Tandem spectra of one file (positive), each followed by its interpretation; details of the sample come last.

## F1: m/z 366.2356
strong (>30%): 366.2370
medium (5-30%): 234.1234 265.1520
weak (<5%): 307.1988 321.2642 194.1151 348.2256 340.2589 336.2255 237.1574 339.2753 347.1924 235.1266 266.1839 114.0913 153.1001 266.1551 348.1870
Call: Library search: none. No formula scored well. Neutral losses: H2O to 348.2256, CH2O to 336.2255. Low-mass fragments fit 114.0913 C6H12NO+. It comes off at 2.9 min.

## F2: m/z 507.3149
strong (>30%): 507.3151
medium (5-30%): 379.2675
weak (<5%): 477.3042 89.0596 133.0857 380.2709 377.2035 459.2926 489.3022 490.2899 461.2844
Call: Likely formula C24H44N4O6 ([M+Na]+, ion C24H44N4NaO6+). Confidence 0.78. It comes off at 3.0 min.
Assigned peaks: 377.2035: C18H30N2NaO5+; 379.2675: C18H36N4NaO3+; 459.2926: C23H40N4NaO4+ (loss of CH4O2); 477.3042: C23H42N4NaO5+ (loss of CH2O); 490.2899: C24H41N3NaO6+ (loss of NH3); 507.3151: C24H44N4NaO6+ precursor

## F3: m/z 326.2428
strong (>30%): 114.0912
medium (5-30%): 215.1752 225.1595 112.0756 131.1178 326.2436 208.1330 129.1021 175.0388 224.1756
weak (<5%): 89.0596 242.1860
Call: Ion formula probably C17H32N3O3+. Confidence 0.79. It comes off at 3.0 min.
Assigned peaks: 112.0756: C6H10NO+; 114.0912: C6H12NO+; 129.1021: C6H13N2O+; 131.1178: C6H15N2O+; 175.0388: C10H7O3+; 208.1330: C12H18NO2+; 215.1752: C11H23N2O2+; 224.1756: C12H22N3O+; 225.1595: C12H21N2O2+; 242.1860: C12H24N3O2+ (loss of C5H8O); 326.2436: C17H32N3O3+ precursor

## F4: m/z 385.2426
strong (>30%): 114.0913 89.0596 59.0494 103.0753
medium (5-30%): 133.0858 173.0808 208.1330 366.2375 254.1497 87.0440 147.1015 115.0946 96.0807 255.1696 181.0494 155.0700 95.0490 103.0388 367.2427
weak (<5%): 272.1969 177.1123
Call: Likely formula C17H36O9 ([M+H]+, ion C17H37O9+). It comes off at 3.1 min.

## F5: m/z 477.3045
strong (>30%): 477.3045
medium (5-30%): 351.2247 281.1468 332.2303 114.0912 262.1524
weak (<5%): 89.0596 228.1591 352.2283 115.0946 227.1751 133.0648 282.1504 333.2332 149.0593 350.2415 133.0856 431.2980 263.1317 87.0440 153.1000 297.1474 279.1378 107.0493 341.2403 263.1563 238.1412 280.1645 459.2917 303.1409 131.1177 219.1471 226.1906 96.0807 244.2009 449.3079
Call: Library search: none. Candidate ion formulas, none certain: C23H42N4NaO5+ 0.22. Low-mass fragments fit 133.0856 C6H13O3+, 114.0912 C6H12NO+, 107.0493 C7H7O+, 89.0596 C4H9O2+, 87.0440 C4H7O2+. Commonly read as 89.0596 (polyethylene glycol unit), though other structures fit. It comes off at 3.6 min.

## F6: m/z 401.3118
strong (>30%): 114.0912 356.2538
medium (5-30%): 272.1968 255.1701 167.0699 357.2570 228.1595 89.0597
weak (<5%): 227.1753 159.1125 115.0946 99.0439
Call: Ion formula probably C20H41N4O4+. Confidence 0.61. It comes off at 3.7 min.
Assigned peaks: 99.0439: C5H7O2+; 114.0912: C6H12NO+; 159.1125: C7H15N2O2+; 167.0699: C9H11O3+; 227.1753: C12H23N2O2+; 228.1595: C12H22NO3+; 255.1701: C13H23N2O3+; 272.1968: C13H26N3O3+; 356.2538: C18H34N3O4+ (loss of C2H7N)

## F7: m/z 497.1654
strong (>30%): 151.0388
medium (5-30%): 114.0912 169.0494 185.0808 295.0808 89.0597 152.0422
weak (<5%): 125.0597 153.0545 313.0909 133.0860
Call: Tentatively COc1cc(C(=O)OCC2OC(Oc3cc(OC)c(OC)c(OC)c3)C(O)C(O)C2O)ccc1O or a related isomer (C23H28O12, [M+H]+). Likely class: Tannins. Confidence 0.51. It comes off at 3.8 min.
Chance of each structure for C23H28O12 [M+H]+: COc1cc(C(=O)OCC2OC(Oc3cc(OC)c(OC)c(OC)c3)C(O)C(O)C2O)ccc1O, p=51%; not listed, p=49%
Assigned peaks: 89.0597: C4H9O2+; 125.0597: C7H9O2+; 133.0860: C6H13O3+; 151.0388: C8H7O3+; 153.0545: C8H9O3+; 169.0494: C8H9O4+; 185.0808: C9H13O4+; 295.0808: C14H15O7+; 313.0909: C14H17O8+

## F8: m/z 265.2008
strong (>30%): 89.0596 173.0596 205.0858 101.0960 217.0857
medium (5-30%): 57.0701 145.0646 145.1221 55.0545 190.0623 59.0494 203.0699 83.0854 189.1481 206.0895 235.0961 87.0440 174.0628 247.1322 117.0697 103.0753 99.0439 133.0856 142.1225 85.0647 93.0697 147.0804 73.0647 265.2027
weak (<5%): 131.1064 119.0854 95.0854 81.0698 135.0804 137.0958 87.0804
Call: Ion formula probably C13H29O5+. It comes off at 4.1 min.

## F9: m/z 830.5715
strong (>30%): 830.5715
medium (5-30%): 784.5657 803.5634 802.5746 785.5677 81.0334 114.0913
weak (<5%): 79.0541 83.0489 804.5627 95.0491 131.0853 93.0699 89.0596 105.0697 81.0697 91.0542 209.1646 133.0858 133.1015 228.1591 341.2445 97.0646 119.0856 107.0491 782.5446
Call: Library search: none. No formula scored well. Neutral losses: CO to 802.5746, CH2O2 to 784.5657. Low-mass fragments fit 133.1015 C10H13+, 133.0858 C6H13O3+, 131.0853 C10H11+, 119.0856 C9H11+, 114.0913 C6H12NO+, 107.0491 C7H7O+, 105.0697 C8H9+, 97.0646 C6H9O+, 95.0491 C6H7O+, 93.0699 C7H9+, 91.0542 C7H7+, 89.0596 C4H9O2+, 83.0489 C5H7O+, 81.0697 C6H9+, 81.0334 C5H5O+, 79.0541 C6H7+. It comes off at 4.2 min.

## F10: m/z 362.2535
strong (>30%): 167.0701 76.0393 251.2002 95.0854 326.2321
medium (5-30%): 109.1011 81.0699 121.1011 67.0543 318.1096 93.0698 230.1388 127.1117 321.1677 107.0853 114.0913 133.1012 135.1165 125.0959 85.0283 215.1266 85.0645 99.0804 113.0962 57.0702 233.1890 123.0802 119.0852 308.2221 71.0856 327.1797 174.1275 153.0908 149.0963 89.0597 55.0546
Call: Likely formula C18H35NO6 ([M+H]+, ion C18H36NO6+). Confidence 0.75. It comes off at 4.3 min.
Chance of each structure for C18H35NO6 [M+H]+: O=C(O)CNC(=O)CCCCCCCC(O)C(O)CCCCCCO (in silico), p=19%; not listed, p=81%
Assigned peaks: 55.0546: C4H7+; 57.0702: C4H9+; 67.0543: C5H7+; 71.0856: C5H11+; 76.0393: C2H6NO2+; 81.0699: C6H9+; 85.0283: C4H5O2+; 85.0645: C5H9O+; 89.0597: C4H9O2+; 93.0698: C7H9+; 95.0854: C7H11+; 99.0804: C6H11O+; 107.0853: C8H11+; 109.1011: C8H13+; 113.0962: C7H13O+; 114.0913: C6H12NO+; 119.0852: C9H11+; 121.1011: C9H13+; 123.0802: C8H11O+; 125.0959: C8H13O+; 127.1117: C8H15O+; 133.1012: C10H13+; 135.1165: C10H15+; 149.0963: C10H13O+; 153.0908: C9H13O2+; 167.0701: C9H11O3+; 174.1275: C12H16N+; 230.1388: C11H20NO4+; 233.1890: C16H25O+; 251.2002: C16H27O2+; 308.2221: C18H30NO3+ (loss of 3 H2O); 326.2321: C18H32NO4+ (loss of 2 H2O)

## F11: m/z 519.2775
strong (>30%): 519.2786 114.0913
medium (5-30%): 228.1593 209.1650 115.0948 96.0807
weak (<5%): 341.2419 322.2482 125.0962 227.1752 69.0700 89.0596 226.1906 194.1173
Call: Ion formula probably C23H44NaO11+. Another ion of the same compound would help confirm this. It comes off at 4.3 min.

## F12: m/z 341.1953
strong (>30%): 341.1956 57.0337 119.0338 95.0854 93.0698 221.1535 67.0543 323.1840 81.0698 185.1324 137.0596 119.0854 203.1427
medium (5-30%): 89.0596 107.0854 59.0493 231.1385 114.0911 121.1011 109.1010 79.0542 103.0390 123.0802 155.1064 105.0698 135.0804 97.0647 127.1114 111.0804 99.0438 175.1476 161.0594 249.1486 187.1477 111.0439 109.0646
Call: Ion formula probably C18H29O6+. Confidence 0.76. It comes off at 4.3 min.
Assigned peaks: 57.0337: C3H5O+; 59.0493: C3H7O+; 67.0543: C5H7+; 79.0542: C6H7+; 81.0698: C6H9+; 89.0596: C4H9O2+; 93.0698: C7H9+; 95.0854: C7H11+; 97.0647: C6H9O+; 99.0438: C5H7O2+; 103.0390: C4H7O3+; 105.0698: C8H9+; 107.0854: C8H11+; 109.0646: C7H9O+; 109.1010: C8H13+; 111.0439: C6H7O2+; 111.0804: C7H11O+; 119.0338: C4H7O4+; 119.0854: C9H11+; 121.1011: C9H13+; 123.0802: C8H11O+; 127.1114: C8H15O+; 135.0804: C9H11O+; 137.0596: C8H9O2+; 155.1064: C9H15O2+; 161.0594: C10H9O2+; 175.1476: C13H19+; 185.1324: C14H17+; 187.1477: C14H19+; 203.1427: C14H19O+; 221.1535: C14H21O2+; 231.1385: C15H19O2+; 249.1486: C15H21O3+ (loss of C3H8O3); 323.1840: C18H27O5+ (loss of H2O); 341.1956: C18H29O6+ precursor

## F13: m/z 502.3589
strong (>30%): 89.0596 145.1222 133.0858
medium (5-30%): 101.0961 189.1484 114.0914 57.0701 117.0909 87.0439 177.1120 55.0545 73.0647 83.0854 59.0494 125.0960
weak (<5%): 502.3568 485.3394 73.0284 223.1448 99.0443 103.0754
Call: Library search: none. No formula scored well. Low-mass fragments fit 145.1222 C8H17O2+, 133.0858 C6H13O3+, 125.0960 C8H13O+, 117.0909 C6H13O2+, 114.0914 C6H12NO+, 101.0961 C6H13O+, 89.0596 C4H9O2+, 87.0439 C4H7O2+, 83.0854 C6H11+, 73.0647 C4H9O+, 59.0494 C3H7O+, 57.0701 C4H9+, 55.0545 C4H7+. Commonly read as 133.0858 (polyethylene glycol unit), 89.0596 (polyethylene glycol unit), though other structures fit. It comes off at 4.5 min.

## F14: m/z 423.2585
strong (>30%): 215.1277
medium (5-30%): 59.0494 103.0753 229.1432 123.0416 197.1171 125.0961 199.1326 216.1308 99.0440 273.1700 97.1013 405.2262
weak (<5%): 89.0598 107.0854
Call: Ion formula probably C20H39O9+. Another ion of the same compound would help confirm this. Confidence 0.59. It comes off at 4.5 min.
Assigned peaks: 59.0494: C3H7O+; 89.0598: C4H9O2+; 97.1013: C7H13+; 99.0440: C5H7O2+; 103.0753: C5H11O2+; 107.0854: C8H11+; 125.0961: C8H13O+; 197.1171: C11H17O3+; 199.1326: C11H19O3+; 215.1277: C11H19O4+; 229.1432: C12H21O4+; 273.1700: C14H25O5+

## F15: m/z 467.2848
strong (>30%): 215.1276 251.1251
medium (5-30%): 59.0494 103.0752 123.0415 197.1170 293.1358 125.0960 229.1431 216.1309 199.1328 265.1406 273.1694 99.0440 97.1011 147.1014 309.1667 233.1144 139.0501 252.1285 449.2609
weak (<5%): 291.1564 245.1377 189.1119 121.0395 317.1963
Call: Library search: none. No formula scored well. Low-mass fragments fit 147.1014 C7H15O3+, 139.0501 C6H7N2O2+, 125.0960 C8H13O+, 103.0752 C5H11O2+, 99.0440 C5H7O2+, 97.1011 C7H13+, 59.0494 C3H7O+. It comes off at 4.5 min.

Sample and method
Source given for the study: built environment
MS platform: Q Exactive
Surface location: couch_Rarmrest
Material: cloth surface swab
Extract: 50% ethanol
Setting: office building
Method: C18 positive ESI Q Exactive Plus
Study: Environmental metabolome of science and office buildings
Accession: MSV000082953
